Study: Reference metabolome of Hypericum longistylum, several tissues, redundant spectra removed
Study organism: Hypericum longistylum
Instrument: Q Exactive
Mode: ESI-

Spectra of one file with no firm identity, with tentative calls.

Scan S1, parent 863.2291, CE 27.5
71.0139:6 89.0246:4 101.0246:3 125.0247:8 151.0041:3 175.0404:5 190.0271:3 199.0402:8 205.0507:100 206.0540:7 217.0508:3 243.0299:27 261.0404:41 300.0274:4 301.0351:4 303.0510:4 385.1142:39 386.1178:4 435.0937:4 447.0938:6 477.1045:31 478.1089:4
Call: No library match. Formula: undetermined. Low-mass fragments fit 125.0247 C6H5O3-, 71.0139 C3H3O2-.

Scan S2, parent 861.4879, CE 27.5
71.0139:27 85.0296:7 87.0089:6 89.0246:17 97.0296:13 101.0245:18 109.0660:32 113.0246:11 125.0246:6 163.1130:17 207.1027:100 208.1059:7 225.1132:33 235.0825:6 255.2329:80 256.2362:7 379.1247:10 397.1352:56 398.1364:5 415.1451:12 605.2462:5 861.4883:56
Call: C43H73O17-; most likely C43H74O17 as [M-H]-. No structure assigned. Confidence 0.77.
Peak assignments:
  861.4883: C43H73O17- (precursor)
  605.2462: C27H41O15-
  415.1451: C15H27O13-
  397.1352: C15H25O12-
  379.1247: C15H23O11-
  255.2329: C16H31O2-
  235.0825: C9H15O7-
  225.1132: C12H17O4-
  207.1027: C12H15O3-
  163.1130: C11H15O-
  125.0246: C6H5O3-
  113.0246: C5H5O3-
  109.0660: C7H9O-
  101.0245: C4H5O3-
  97.0296: C5H5O2-
  89.0246: C3H5O3-
  87.0089: C3H3O3-
  85.0296: C4H5O2-
  71.0139: C3H3O2-

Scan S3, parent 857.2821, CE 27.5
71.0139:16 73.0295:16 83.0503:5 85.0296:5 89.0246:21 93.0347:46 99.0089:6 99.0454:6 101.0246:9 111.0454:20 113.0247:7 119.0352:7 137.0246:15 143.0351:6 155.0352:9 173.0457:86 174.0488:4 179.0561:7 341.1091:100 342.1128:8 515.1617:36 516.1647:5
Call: Tentative composition C31H53O27-. Confidence 0.50.
Peak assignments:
  515.1617: C19H31O16-
  341.1091: C12H21O11-
  179.0561: C6H11O6-
  173.0457: C7H9O5-
  155.0352: C7H7O4-
  143.0351: C6H7O4-
  137.0246: C7H5O3-
  119.0352: C4H7O4-
  113.0247: C5H5O3-
  111.0454: C6H7O2-
  101.0246: C4H5O3-
  99.0454: C5H7O2-
  99.0089: C4H3O3-
  93.0347: C6H5O-
  89.0246: C3H5O3-
  85.0296: C4H5O2-
  83.0503: C5H7O-
  73.0295: C3H5O2-
  71.0139: C3H3O2-

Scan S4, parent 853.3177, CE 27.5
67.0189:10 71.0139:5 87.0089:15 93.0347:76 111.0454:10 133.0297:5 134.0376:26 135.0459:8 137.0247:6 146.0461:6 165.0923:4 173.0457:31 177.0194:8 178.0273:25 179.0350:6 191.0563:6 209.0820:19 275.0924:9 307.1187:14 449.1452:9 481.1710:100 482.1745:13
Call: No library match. Formula: undetermined. Low-mass fragments fit 146.0461 C5H8NO4-, 111.0454 C6H7O2-, 93.0347 C6H5O-, 87.0089 C3H3O3-, 67.0189 C4H3O-. Possible markers: 93.0347 (phenolate).

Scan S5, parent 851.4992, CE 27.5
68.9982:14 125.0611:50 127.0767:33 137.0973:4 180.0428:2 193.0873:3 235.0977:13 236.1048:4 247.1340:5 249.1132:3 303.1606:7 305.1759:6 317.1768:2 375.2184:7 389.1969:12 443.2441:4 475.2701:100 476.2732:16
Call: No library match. Formula: undetermined. Low-mass fragments fit 127.0767 C7H11O2-, 125.0611 C7H9O2-.

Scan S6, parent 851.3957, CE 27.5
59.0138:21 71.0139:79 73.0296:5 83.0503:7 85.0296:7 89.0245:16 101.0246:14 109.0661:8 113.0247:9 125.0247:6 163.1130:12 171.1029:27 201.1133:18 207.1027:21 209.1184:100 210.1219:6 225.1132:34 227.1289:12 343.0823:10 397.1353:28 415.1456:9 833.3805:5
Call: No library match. Formula: undetermined. Low-mass fragments fit 171.1029 C9H15O3-, 163.1130 C11H15O-, 125.0247 C6H5O3-, 113.0247 C5H5O3-, 109.0661 C7H9O-, 101.0246 C4H5O3-, 89.0245 C3H5O3-, 85.0296 C4H5O2-, 83.0503 C5H7O-, 73.0296 C3H5O2-, 71.0139 C3H3O2-, 59.0138 C2H3O2-. Possible markers: 89.0245 (lactate).

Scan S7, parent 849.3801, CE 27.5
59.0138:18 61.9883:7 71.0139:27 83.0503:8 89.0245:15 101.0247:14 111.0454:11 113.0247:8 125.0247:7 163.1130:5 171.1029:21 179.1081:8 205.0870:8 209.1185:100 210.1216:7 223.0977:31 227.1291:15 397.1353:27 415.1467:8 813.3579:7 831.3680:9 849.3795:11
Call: C39H61O20-; most likely C39H62O20 as [M-H]-. No structure assigned. Confidence 0.80.
Peak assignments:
  849.3795: C39H61O20- (precursor)
  831.3680: C39H59O19- (loss of H2O)
  813.3579: C39H57O18- (loss of 2 H2O)
  415.1467: C15H27O13-
  397.1353: C15H25O12-
  227.1291: C12H19O4-
  223.0977: C12H15O4-
  209.1185: C12H17O3-
  205.0870: C12H13O3-
  179.1081: C11H15O2-
  171.1029: C9H15O3-
  163.1130: C11H15O-
  125.0247: C6H5O3-
  113.0247: C5H5O3-
  111.0454: C6H7O2-
  101.0247: C4H5O3-
  89.0245: C3H5O3-
  83.0503: C5H7O-
  71.0139: C3H3O2-
  59.0138: C2H3O2-

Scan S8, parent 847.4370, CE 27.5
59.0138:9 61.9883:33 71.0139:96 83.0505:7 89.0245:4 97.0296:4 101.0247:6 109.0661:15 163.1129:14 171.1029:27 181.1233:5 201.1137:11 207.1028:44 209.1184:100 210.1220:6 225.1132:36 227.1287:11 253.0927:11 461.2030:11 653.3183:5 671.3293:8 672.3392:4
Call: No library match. Formula: undetermined. Low-mass fragments fit 171.1029 C9H15O3-, 163.1129 C11H15O-, 109.0661 C7H9O-, 101.0247 C4H5O3-, 83.0505 C5H7O-, 71.0139 C3H3O2-, 59.0138 C2H3O2-.

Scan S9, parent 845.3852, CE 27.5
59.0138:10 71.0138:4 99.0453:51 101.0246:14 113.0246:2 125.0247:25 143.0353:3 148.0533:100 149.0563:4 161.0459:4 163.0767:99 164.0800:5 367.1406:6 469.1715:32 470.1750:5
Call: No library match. Formula: undetermined. Low-mass fragments fit 125.0247 C6H5O3-, 101.0246 C4H5O3-, 99.0453 C5H7O2-, 59.0138 C2H3O2-.

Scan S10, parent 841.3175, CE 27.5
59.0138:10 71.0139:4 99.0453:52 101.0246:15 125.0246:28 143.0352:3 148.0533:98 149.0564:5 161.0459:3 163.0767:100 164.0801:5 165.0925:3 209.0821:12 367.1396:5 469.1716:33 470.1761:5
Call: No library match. Formula: undetermined. Low-mass fragments fit 125.0246 C6H5O3-, 101.0246 C4H5O3-, 99.0453 C5H7O2-, 59.0138 C2H3O2-.

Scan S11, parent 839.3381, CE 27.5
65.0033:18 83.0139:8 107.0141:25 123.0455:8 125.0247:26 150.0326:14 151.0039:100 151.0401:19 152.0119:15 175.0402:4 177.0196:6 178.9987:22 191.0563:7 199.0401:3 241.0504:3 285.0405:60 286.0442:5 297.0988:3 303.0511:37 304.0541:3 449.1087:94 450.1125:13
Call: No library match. Formula: undetermined. Low-mass fragments fit 125.0247 C6H5O3-, 123.0455 C7H7O2-, 83.0139 C4H3O2-.

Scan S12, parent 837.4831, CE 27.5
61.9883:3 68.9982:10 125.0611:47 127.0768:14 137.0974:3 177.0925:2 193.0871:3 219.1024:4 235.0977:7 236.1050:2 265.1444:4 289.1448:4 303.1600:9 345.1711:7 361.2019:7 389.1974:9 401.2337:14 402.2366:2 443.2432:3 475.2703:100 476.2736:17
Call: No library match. Formula: undetermined. Low-mass fragments fit 127.0768 C7H11O2-, 125.0611 C7H9O2-.

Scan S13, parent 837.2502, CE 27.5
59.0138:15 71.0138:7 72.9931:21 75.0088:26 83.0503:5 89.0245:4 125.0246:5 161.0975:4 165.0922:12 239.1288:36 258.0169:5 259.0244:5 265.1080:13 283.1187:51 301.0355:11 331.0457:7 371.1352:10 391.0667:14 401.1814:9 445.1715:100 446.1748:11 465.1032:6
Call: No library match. Formula: undetermined. Low-mass fragments fit 75.0088 C2H3O3-, 72.9931 C2HO3-, 71.0138 C3H3O2-, 59.0138 C2H3O2-.

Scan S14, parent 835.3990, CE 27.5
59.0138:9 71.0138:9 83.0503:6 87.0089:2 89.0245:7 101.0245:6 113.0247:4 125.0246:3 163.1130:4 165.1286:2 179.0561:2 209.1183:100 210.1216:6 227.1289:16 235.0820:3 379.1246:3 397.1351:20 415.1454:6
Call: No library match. Formula: undetermined. Low-mass fragments fit 101.0245 C4H5O3-, 89.0245 C3H5O3-, 83.0503 C5H7O-, 71.0138 C3H3O2-, 59.0138 C2H3O2-.

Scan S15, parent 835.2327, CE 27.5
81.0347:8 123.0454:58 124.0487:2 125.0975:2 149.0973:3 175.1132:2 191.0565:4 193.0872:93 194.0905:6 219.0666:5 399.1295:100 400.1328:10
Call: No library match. Formula: undetermined. Low-mass fragments fit 123.0454 C7H7O2-, 81.0347 C5H5O-.

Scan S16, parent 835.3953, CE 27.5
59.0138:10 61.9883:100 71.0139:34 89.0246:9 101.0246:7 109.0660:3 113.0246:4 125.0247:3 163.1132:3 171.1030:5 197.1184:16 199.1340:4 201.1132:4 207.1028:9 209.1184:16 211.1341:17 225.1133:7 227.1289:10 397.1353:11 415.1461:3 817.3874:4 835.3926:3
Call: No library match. Formula: undetermined. Low-mass fragments fit 101.0246 C4H5O3-, 89.0246 C3H5O3-, 71.0139 C3H3O2-, 59.0138 C2H3O2-.

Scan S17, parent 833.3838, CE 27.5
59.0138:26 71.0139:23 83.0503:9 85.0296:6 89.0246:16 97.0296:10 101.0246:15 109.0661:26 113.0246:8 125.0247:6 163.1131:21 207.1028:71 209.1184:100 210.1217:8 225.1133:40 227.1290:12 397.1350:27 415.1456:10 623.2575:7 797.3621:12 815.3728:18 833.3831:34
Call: Tentative composition C39H61O19-. Confidence 0.56.
Peak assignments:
  833.3831: C39H61O19- (precursor)
  815.3728: C39H59O18- (loss of H2O)
  797.3621: C39H57O17- (loss of 2 H2O)
  623.2575: C27H43O16-
  415.1456: C15H27O13-
  397.1350: C15H25O12-
  227.1290: C12H19O4-
  225.1133: C12H17O4-
  209.1184: C12H17O3-
  207.1028: C12H15O3-
  163.1131: C11H15O-
  125.0247: C6H5O3-
  113.0246: C5H5O3-
  109.0661: C7H9O-
  101.0246: C4H5O3-
  97.0296: C5H5O2-
  89.0246: C3H5O3-
  85.0296: C4H5O2-
  83.0503: C5H7O-
  71.0139: C3H3O2-
  59.0138: C2H3O2-

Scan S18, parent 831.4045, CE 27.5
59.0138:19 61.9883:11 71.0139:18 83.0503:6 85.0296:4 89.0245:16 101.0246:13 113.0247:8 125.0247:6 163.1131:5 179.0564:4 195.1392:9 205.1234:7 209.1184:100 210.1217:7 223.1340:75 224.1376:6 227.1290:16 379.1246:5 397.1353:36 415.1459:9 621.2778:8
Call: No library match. Formula: undetermined. Low-mass fragments fit 125.0247 C6H5O3-, 113.0247 C5H5O3-, 101.0246 C4H5O3-, 89.0245 C3H5O3-, 83.0503 C5H7O-, 71.0139 C3H3O2-, 59.0138 C2H3O2-. Possible markers: 89.0245 (lactate).

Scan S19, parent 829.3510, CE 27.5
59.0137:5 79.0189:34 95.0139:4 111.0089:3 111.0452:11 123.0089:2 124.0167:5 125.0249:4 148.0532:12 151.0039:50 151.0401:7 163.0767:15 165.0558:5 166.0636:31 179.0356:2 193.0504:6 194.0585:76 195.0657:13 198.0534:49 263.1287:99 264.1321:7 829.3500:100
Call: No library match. Formula: undetermined. Low-mass fragments fit 111.0452 C6H7O2-, 79.0189 C5H3O-, 59.0137 C2H3O2-.

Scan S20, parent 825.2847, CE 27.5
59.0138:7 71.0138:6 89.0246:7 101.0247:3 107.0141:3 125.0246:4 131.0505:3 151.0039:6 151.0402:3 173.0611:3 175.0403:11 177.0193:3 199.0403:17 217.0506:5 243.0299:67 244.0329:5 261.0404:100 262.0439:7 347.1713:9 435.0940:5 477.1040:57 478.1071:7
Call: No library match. Formula: undetermined. Low-mass fragments fit 89.0246 C3H5O3-, 71.0138 C3H3O2-, 59.0138 C2H3O2-.

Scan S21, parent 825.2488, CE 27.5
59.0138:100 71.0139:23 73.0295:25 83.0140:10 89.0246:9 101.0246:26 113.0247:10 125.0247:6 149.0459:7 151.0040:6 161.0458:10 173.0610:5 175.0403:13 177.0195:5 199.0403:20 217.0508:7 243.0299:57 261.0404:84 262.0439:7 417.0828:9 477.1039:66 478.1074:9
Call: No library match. Formula: undetermined. Low-mass fragments fit 161.0458 C6H9O5-, 149.0459 C5H9O5-, 125.0247 C6H5O3-, 113.0247 C5H5O3-, 101.0246 C4H5O3-, 89.0246 C3H5O3-, 83.0140 C4H3O2-, 73.0295 C3H5O2-, 71.0139 C3H3O2-, 59.0138 C2H3O2-.

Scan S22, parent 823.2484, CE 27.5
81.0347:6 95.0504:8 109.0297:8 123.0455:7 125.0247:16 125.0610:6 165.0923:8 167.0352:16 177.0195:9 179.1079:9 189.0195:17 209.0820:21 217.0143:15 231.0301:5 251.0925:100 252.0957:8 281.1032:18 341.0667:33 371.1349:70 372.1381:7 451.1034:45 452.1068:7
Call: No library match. Formula: undetermined. Low-mass fragments fit 125.0610 C7H9O2-, 125.0247 C6H5O3-, 123.0455 C7H7O2-, 109.0297 C6H5O2-, 95.0504 C6H7O-, 81.0347 C5H5O-.
